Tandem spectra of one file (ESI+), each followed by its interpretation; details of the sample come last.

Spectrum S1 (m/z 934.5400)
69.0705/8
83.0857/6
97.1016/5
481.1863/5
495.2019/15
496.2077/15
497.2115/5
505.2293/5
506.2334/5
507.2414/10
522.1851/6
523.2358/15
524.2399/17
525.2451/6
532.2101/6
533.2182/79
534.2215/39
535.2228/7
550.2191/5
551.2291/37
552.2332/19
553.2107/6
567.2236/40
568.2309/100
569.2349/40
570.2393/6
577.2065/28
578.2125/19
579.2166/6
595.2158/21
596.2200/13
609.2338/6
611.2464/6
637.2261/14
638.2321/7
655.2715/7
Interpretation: Fragments with one fitting formula: 97.1016 C7H13+, 83.0857 C6H11+, 69.0705 C5H9+. No formula scored well. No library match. tR 9.6 min.

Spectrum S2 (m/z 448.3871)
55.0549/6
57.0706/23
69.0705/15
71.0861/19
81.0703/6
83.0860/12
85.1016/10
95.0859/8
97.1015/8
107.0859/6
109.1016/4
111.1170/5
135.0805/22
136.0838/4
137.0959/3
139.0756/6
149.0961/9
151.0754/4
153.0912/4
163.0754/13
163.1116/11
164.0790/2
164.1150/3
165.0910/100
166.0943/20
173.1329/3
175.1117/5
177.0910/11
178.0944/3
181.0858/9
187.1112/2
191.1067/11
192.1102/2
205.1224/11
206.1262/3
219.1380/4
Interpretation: Ion formula probably C29H51O3+. The selected precursor is its M+1 isotope peak. tR 9.6 min.

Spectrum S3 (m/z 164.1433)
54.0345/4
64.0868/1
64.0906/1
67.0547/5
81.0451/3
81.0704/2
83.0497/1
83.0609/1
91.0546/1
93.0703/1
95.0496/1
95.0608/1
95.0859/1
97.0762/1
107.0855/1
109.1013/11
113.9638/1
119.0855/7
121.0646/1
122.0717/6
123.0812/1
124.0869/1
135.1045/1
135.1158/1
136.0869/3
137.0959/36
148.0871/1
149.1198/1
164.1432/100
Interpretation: Fragments with one fitting formula: 119.0855 C9H11+, 109.1013 C8H13+, 81.0704 C6H9+, 67.0547 C5H7+, 54.0345 C3H4N+. No formula scored well. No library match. tR 9.6 min.

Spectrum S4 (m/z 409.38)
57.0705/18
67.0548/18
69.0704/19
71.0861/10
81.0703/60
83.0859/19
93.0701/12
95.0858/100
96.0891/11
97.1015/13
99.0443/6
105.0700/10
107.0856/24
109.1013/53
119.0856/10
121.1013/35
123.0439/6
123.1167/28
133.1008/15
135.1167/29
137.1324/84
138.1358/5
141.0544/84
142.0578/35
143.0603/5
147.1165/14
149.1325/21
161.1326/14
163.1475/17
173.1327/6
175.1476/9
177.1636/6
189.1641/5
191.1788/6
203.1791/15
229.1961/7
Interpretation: Fragments with one fitting formula: 173.1327 C13H17+, 161.1326 C12H17+, 149.1325 C11H17+, 147.1165 C11H15+, 137.1324 C10H17+, 135.1167 C10H15+, 133.1008 C10H13+, 123.1167 C9H15+, 123.0439 C7H7O2+, 121.1013 C9H13+, 119.0856 C9H11+, 109.1013 C8H13+, 107.0856 C8H11+, 105.0700 C8H9+, 99.0443 C5H7O2+, 97.1015 C7H13+, 95.0858 C7H11+, 93.0701 C7H9+, 83.0859 C6H11+, 81.0703 C6H9+, 71.0861 C5H11+, 69.0704 C5H9+, 67.0548 C5H7+, 57.0705 C4H9+. No formula scored well. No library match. tR 9.6 min.

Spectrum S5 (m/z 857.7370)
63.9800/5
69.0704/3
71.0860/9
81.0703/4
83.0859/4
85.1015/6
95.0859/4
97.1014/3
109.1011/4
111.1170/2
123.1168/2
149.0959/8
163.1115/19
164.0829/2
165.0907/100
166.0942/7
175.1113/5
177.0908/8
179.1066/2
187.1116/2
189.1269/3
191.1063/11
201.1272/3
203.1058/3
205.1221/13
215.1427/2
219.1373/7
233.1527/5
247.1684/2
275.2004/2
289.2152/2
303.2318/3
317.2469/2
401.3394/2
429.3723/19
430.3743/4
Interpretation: Fragments with one fitting formula: 149.0959 C10H13O+, 85.1015 C6H13+, 71.0860 C5H11+. No formula scored well. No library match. tR 9.6 min.

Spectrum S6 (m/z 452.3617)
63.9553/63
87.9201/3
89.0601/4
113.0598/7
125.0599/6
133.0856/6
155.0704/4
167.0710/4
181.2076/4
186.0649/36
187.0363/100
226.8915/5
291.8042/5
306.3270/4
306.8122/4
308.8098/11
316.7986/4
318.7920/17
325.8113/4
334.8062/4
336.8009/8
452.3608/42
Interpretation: Fragments with one fitting formula: 125.0599 C7H9O2+, 113.0598 C6H9O2+. No formula scored well. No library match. tR 9.6 min.

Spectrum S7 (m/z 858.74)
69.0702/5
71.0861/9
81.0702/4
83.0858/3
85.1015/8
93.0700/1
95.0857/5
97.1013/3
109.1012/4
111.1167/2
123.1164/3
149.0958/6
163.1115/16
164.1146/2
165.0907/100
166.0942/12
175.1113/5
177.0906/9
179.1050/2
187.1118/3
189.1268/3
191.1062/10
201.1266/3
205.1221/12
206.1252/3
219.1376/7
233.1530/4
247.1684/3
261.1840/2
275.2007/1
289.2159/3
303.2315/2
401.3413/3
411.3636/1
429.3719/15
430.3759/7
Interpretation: Fragments with one fitting formula: 95.0857 C7H11+, 85.1015 C6H13+, 71.0861 C5H11+. No formula scored well. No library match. tR 9.6 min.

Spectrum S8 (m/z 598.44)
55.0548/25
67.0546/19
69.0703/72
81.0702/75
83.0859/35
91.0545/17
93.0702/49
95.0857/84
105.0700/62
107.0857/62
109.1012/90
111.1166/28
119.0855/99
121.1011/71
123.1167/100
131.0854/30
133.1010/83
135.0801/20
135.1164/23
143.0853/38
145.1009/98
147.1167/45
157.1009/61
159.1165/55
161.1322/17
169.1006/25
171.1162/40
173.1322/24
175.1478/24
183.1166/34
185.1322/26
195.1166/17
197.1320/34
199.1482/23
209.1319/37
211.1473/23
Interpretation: Fragments with one fitting formula: 173.1322 C13H17+, 161.1322 C12H17+, 159.1165 C12H15+, 157.1009 C12H13+, 147.1167 C11H15+, 145.1009 C11H13+, 143.0853 C11H11+, 135.1164 C10H15+, 133.1010 C10H13+, 131.0854 C10H11+, 123.1167 C9H15+, 121.1011 C9H13+, 119.0855 C9H11+, 111.1166 C8H15+, 109.1012 C8H13+, 107.0857 C8H11+, 105.0700 C8H9+, 95.0857 C7H11+, 93.0702 C7H9+, 91.0545 C7H7+, 83.0859 C6H11+, 81.0702 C6H9+, 69.0703 C5H9+, 67.0546 C5H7+, 55.0548 C4H7+. No formula scored well. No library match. tR 9.6 min.

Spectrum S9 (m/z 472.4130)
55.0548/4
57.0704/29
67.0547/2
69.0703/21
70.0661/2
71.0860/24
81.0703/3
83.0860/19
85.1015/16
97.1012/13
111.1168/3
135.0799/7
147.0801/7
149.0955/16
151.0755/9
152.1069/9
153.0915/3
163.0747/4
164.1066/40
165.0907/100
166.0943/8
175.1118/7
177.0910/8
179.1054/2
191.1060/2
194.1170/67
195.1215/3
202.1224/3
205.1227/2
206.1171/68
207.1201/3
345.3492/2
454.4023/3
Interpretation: Fragments with one fitting formula: 152.1069 C9H14NO+, 97.1012 C7H13+, 85.1015 C6H13+, 83.0860 C6H11+, 71.0860 C5H11+, 69.0703 C5H9+, 57.0704 C4H9+. No formula scored well. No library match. tR 9.6 min.

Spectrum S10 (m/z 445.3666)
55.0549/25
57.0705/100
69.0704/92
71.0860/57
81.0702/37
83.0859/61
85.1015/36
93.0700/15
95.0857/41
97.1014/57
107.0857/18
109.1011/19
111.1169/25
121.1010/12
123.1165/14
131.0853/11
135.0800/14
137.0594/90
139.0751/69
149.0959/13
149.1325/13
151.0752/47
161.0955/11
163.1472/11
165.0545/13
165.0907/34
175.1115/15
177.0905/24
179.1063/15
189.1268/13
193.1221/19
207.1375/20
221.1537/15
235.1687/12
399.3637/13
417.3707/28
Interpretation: Fragments with one fitting formula: 149.1325 C11H17+, 131.0853 C10H11+, 123.1165 C9H15+, 121.1010 C9H13+, 111.1169 C8H15+, 109.1011 C8H13+, 107.0857 C8H11+, 97.1014 C7H13+, 95.0857 C7H11+, 93.0700 C7H9+, 85.1015 C6H13+, 83.0859 C6H11+, 81.0702 C6H9+, 71.0860 C5H11+, 69.0704 C5H9+, 57.0705 C4H9+, 55.0549 C4H7+. No formula scored well. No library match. tR 9.6 min.

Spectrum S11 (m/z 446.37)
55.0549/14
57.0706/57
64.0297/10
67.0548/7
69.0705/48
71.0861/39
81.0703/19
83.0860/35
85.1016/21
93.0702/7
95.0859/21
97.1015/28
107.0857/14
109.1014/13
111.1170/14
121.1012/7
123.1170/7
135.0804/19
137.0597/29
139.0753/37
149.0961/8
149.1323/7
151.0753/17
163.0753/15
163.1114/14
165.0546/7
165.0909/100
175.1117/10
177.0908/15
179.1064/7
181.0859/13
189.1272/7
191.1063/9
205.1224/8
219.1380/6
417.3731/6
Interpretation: Ion formula probably C29H49O3+. The selected precursor is its M+1 isotope peak. tR 9.6 min.

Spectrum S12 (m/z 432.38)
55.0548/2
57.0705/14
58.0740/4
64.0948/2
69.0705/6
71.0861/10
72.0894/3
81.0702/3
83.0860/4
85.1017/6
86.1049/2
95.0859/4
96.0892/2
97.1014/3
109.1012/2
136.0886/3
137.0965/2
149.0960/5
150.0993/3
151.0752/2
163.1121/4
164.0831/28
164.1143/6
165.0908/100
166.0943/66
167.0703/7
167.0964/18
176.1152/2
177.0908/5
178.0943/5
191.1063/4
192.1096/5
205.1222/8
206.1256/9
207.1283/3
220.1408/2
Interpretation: Fragments with one fitting formula: 85.1017 C6H13+, 71.0861 C5H11+, 69.0705 C5H9+, 57.0705 C4H9+. No formula scored well. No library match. tR 9.6 min.

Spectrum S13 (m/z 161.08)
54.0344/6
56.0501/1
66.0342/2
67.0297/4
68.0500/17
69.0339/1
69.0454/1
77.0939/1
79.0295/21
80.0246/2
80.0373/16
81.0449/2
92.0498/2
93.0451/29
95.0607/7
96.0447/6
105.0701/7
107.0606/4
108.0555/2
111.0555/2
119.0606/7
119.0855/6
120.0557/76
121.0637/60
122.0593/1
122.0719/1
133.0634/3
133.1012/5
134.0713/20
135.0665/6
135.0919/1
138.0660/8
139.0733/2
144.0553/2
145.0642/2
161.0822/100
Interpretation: Fragments with one fitting formula: 107.0606 C6H7N2+, 96.0447 C5H6NO+, 95.0607 C5H7N2+, 93.0451 C5H5N2+, 79.0295 C4H3N2+, 68.0500 C4H6N+, 54.0344 C3H4N+. No formula scored well. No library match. tR 9.6 min.

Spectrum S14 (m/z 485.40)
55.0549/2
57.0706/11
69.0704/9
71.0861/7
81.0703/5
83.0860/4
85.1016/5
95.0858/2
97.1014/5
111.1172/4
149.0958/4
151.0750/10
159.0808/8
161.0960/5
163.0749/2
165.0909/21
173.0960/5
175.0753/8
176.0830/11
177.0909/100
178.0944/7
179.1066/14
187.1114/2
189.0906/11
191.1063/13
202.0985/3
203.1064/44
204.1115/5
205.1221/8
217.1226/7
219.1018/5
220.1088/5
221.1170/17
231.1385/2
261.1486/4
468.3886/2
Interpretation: Fragments with one fitting formula: 97.1014 C7H13+, 81.0703 C6H9+, 71.0861 C5H11+, 69.0704 C5H9+, 57.0706 C4H9+. No formula scored well. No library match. tR 9.7 min.

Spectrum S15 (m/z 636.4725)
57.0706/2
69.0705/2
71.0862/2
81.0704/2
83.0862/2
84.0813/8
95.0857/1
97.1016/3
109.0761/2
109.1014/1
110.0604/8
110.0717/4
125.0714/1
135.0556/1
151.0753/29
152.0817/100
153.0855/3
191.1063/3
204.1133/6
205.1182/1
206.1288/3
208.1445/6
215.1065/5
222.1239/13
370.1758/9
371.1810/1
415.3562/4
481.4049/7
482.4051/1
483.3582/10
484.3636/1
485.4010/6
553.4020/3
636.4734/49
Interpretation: Fragments with one fitting formula: 152.0817 C7H10N3O+, 110.0604 C6H8NO+, 84.0813 C5H10N+. No formula scored well. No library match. tR 9.7 min.

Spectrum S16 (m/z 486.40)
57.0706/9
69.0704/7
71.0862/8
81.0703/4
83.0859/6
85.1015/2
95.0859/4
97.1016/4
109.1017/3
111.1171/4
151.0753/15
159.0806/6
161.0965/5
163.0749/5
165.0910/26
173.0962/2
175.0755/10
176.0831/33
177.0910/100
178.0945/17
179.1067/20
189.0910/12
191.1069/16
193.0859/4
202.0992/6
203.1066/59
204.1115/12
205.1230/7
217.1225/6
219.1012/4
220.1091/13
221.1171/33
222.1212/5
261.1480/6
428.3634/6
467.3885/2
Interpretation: Fragments with one fitting formula: 83.0859 C6H11+, 71.0862 C5H11+, 69.0704 C5H9+. No formula scored well. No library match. tR 9.7 min.

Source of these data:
Organism or sample type: Euphorbiaceae
Acquired on: Q-Exactive Plus
Study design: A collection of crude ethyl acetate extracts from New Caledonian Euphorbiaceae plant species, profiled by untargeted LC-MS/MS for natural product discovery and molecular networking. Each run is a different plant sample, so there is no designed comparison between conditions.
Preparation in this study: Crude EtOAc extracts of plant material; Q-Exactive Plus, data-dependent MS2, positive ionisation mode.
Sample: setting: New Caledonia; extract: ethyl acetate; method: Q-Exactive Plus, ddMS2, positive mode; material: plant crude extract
Data set: New Caledonian Euphorbiaceae part1
